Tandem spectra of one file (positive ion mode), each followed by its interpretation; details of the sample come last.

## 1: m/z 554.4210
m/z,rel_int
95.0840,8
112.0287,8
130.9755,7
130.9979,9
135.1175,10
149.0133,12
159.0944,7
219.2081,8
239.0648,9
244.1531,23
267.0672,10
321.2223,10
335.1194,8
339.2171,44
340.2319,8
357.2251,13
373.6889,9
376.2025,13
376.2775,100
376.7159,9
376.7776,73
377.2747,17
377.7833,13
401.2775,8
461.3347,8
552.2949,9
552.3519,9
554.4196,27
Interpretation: Low-mass fragments fit 135.1175 C10H15+. RT 9.9 min.

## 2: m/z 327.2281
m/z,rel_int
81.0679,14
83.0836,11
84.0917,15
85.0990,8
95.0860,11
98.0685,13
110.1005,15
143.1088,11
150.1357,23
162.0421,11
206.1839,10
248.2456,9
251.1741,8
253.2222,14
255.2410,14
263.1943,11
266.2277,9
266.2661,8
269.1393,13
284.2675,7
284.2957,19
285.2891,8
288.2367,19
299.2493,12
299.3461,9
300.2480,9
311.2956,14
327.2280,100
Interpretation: Ion formula probably C20H32NaO2+. Another ion of the same compound would help confirm this. Some main peaks are unassigned, so the spectrum may be mixed. RT 10.5 min.

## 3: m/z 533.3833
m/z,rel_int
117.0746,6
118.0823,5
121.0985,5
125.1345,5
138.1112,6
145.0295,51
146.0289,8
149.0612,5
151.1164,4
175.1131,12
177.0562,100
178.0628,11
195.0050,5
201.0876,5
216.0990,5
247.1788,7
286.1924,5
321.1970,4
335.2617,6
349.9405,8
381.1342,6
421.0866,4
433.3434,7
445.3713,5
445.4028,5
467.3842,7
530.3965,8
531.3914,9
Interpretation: C32H53O6+; most likely C32H52O6 as [M+H]+. No structure assigned. Estimated probability 0.75. RT 11.6 min.
Assigned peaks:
- 445.4028 C30H53O2+
- 445.3713 C29H49O3+
- 177.0562 C10H9O3+
- 175.1131 C12H15O+
- 149.0612 C9H9O2+
- 145.0295 C9H5O2+
Possible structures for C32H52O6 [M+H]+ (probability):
- COc1cc(C=CC(=O)OCCCCCCCCCCCCCCCCCCCCCC(=O)O)ccc1O (0.31)
- not listed (0.69)

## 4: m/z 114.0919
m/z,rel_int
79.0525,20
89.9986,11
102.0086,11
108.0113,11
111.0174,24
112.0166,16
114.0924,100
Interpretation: Ion formula probably C6H12NO+. Another ion of the same compound would help confirm this. RT 12.0 min.

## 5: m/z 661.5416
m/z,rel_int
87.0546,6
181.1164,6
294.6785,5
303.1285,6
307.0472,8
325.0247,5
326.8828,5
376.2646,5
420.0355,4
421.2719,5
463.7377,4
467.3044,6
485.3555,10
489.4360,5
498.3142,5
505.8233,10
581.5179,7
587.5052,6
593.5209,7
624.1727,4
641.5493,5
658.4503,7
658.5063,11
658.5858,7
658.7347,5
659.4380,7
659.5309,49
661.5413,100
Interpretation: Ion formula probably C41H73O6+. This scan alone may not settle the call. RT 13.5 min.

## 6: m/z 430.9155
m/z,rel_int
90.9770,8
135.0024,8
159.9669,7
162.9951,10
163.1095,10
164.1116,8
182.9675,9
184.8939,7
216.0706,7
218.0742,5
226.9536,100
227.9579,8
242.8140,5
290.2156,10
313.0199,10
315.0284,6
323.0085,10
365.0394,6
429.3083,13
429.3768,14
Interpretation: Reads as inorganic or metal-containing ion. This scan alone may not settle the call. Estimated probability 0.66. RT 14.1 min.

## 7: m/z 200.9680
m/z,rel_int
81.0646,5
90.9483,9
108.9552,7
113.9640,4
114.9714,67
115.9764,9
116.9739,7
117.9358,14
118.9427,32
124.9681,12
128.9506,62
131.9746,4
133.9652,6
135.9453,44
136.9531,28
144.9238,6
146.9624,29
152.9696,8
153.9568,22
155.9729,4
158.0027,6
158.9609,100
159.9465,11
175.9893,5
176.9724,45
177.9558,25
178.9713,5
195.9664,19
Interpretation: Reads as inorganic or metal-containing ion. Estimated probability 0.80. RT 15.0 min.

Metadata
Species: Mus musculus
Acquired on: maXis
Preparation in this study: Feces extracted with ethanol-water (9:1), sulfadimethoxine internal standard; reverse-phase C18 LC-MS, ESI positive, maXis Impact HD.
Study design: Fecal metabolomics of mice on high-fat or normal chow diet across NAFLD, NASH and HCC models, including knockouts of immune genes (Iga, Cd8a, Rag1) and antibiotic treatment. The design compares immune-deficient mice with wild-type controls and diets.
Genotype: Cd8a knockout
Health: FVB NASH driven HCC, CD8ko
Strain: FVB
Method: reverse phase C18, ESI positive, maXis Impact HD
Treatment: high-fat diet
Antibiotics: none
Material: feces
Time: 5 months
Extract: ethanol-water (9:1)
Study: Steatohepatitis progresses to cancer via immunosuppression of HCC directed CD8+ T cells
